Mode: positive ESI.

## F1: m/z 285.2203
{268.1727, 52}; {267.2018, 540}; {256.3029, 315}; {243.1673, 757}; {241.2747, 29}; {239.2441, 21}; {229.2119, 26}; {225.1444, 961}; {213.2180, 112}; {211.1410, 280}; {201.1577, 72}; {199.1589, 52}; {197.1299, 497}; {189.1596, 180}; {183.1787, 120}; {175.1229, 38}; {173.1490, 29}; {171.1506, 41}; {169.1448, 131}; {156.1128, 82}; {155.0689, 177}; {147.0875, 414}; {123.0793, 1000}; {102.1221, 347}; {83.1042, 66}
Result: Not annotated. tR 9.0 min.

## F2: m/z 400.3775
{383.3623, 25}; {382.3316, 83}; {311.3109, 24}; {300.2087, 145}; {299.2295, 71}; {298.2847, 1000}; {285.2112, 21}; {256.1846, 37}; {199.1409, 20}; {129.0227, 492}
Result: Tentative composition C24H50NO3+. tR 12.7 min.

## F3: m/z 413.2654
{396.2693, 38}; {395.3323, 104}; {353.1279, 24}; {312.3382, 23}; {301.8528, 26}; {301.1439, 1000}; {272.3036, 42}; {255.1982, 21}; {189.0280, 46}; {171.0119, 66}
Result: Tentative composition C24H38NaO4+. tR 14.6 min.

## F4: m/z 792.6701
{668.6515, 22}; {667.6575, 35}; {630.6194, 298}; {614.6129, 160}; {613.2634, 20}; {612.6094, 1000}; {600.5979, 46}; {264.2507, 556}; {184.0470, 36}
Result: Tentatively the lipid HexCer 42:2;O2 (C48H91NO8, [M+H-H2O]+). Estimated probability 0.70. tR 23.4 min.
Peak formulas, by exact mass: 612.6094: C42H78NO+; 630.6194: C42H80NO2+

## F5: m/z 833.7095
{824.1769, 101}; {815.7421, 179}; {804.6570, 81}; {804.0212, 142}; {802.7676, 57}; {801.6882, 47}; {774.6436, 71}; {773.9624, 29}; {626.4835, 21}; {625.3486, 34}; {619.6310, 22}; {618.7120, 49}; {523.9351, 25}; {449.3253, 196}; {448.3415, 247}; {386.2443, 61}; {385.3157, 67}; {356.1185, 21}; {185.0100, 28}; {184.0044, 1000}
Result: Tentative composition C47H98N2O7P+. A better scan would help confirm this. tR 23.5 min.

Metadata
Source: Homo sapiens
Extract: modified Folch chloroform/methanol
Material: plasma
Method: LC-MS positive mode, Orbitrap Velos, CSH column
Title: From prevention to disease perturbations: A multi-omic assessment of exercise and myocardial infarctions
